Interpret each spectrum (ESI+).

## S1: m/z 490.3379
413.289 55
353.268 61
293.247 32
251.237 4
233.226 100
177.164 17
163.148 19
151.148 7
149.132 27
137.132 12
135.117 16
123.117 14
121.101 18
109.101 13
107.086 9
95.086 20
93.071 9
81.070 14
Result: Fragments with one fitting formula: 163.148 C12H19+, 151.148 C11H19+, 149.132 C11H17+, 137.132 C10H17+, 135.117 C10H15+, 123.117 C9H15+, 121.101 C9H13+, 109.101 C8H13+, 107.086 C8H11+, 95.086 C7H11+, 81.070 C6H9+. Formula: undetermined. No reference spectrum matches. RT = 7.7 min

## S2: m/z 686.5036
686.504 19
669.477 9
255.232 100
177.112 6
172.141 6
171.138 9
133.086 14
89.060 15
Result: Fragments with one fitting formula: 171.138 C10H19O2+, 133.086 C6H13O3+, 89.060 C4H9O2+. Formula: undetermined. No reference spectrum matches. RT = 7.8 min

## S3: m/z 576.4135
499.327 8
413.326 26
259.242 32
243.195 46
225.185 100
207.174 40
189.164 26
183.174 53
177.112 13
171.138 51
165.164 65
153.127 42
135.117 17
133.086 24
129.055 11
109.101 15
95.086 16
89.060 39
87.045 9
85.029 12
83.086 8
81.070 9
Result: Fragments with one fitting formula: 171.138 C10H19O2+, 165.164 C12H21+, 153.127 C10H17O+, 135.117 C10H15+, 133.086 C6H13O3+, 129.055 C6H9O3+, 109.101 C8H13+, 95.086 C7H11+, 89.060 C4H9O2+, 87.045 C4H7O2+, 85.029 C4H5O2+, 83.086 C6H11+, 81.070 C6H9+. Formula: undetermined. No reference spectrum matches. RT = 7.9 min

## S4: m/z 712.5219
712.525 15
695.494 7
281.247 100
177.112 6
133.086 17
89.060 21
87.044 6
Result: Fragments with one fitting formula: 133.086 C6H13O3+, 89.060 C4H9O2+, 87.044 C4H7O2+. Formula: undetermined. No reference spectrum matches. RT = 7.9 min

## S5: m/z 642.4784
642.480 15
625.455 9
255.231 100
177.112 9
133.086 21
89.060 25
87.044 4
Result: Fragments with one fitting formula: 133.086 C6H13O3+, 89.060 C4H9O2+. Formula: undetermined. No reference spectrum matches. RT = 7.9 min

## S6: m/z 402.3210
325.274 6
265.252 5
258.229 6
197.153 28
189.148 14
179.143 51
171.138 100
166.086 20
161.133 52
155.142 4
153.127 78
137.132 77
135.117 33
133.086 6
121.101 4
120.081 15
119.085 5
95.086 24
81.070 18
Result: Fragments with one fitting formula: 171.138 C10H19O2+, 161.133 C12H17+, 153.127 C10H17O+, 137.132 C10H17+, 135.117 C10H15+, 133.086 C6H13O3+, 120.081 C8H10N+, 81.070 C6H9+. Formula: undetermined. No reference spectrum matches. RT = 7.9 min

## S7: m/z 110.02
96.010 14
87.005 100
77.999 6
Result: Reads as magnesium adduct ion (MgC2H4N3O+). RT = 7.9 min

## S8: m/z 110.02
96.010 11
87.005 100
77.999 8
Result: Reads as magnesium adduct ion (MgC2H4N3O+). RT = 8.1 min

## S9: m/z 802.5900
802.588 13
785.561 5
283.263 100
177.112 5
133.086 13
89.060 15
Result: Fragments with one fitting formula: 133.086 C6H13O3+, 89.060 C4H9O2+. Formula: undetermined. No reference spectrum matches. RT = 8.2 min

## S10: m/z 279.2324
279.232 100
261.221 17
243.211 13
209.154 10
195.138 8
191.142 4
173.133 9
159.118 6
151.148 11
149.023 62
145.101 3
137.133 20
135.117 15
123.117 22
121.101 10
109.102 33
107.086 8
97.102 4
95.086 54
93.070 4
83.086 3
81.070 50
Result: Fragments with one fitting formula: 151.148 C11H19+, 137.133 C10H17+, 135.117 C10H15+, 123.117 C9H15+, 121.101 C9H13+, 109.102 C8H13+, 107.086 C8H11+, 97.102 C7H13+, 95.086 C7H11+, 93.070 C7H9+, 83.086 C6H11+, 81.070 C6H9+. Formula: undetermined. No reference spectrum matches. RT = 8.2 min

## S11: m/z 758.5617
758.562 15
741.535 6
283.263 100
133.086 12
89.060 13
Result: Fragments with one fitting formula: 133.086 C6H13O3+, 89.060 C4H9O2+. Formula: undetermined. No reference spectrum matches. RT = 8.2 min

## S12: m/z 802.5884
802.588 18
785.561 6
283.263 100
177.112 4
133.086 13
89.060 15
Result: Fragments with one fitting formula: 133.086 C6H13O3+, 89.060 C4H9O2+. Formula: undetermined. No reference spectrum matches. RT = 8.3 min

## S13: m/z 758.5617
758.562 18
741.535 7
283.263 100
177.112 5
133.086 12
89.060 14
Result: Fragments with one fitting formula: 133.086 C6H13O3+, 89.060 C4H9O2+. Formula: undetermined. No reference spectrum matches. RT = 8.3 min

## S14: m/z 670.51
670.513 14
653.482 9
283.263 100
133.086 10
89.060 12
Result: Fragments with one fitting formula: 133.086 C6H13O3+, 89.060 C4H9O2+. Formula: undetermined. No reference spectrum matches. RT = 8.3 min

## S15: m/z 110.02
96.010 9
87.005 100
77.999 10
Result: Reads as magnesium adduct ion (MgC2H4N3O+). RT = 8.3 min

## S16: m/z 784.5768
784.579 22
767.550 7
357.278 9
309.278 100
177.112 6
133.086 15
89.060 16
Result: Fragments with one fitting formula: 133.086 C6H13O3+, 89.060 C4H9O2+. Formula: undetermined. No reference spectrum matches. RT = 8.4 min

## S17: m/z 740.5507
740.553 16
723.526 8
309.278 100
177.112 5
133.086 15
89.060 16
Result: Fragments with one fitting formula: 133.086 C6H13O3+, 89.060 C4H9O2+. Formula: undetermined. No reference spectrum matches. RT = 8.4 min

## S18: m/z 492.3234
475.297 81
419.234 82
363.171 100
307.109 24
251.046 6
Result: Formula: undetermined. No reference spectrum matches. RT = 8.4 min

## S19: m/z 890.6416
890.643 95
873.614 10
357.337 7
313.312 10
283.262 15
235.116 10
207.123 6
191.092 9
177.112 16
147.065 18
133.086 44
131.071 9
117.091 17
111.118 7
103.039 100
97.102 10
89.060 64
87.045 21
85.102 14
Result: Fragments with one fitting formula: 133.086 C6H13O3+, 131.071 C6H11O3+, 117.091 C6H13O2+, 103.039 C4H7O3+, 89.060 C4H9O2+, 87.045 C4H7O2+, 85.102 C6H13+. Formula: undetermined. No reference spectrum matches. RT = 8.4 min

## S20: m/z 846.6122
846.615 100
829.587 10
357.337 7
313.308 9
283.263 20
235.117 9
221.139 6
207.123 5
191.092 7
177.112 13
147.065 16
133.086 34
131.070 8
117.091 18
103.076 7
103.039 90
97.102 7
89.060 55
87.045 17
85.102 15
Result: Fragments with one fitting formula: 147.065 C6H11O4+, 133.086 C6H13O3+, 131.070 C6H11O3+, 117.091 C6H13O2+, 103.076 C5H11O2+, 103.039 C4H7O3+, 97.102 C7H13+, 89.060 C4H9O2+, 87.045 C4H7O2+, 85.102 C6H13+. Formula: undetermined. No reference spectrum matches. RT = 8.5 min

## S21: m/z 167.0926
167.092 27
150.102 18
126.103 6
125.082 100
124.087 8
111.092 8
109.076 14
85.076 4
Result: Fragments with one fitting formula: 125.082 C5H9N4+, 124.087 C6H10N3+, 111.092 C6H11N2+, 109.076 C6H9N2+. Formula: undetermined. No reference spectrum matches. RT = 8.6 min

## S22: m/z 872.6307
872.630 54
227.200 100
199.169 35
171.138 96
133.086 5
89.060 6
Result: Fragments with one fitting formula: 171.138 C10H19O2+, 89.060 C4H9O2+. Formula: undetermined. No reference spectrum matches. RT = 8.6 min

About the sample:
Organism: Homo sapiens
Instrument: Q Exactive
Material: feces
Method: Q Exactive
Study: AMG SeedGrant
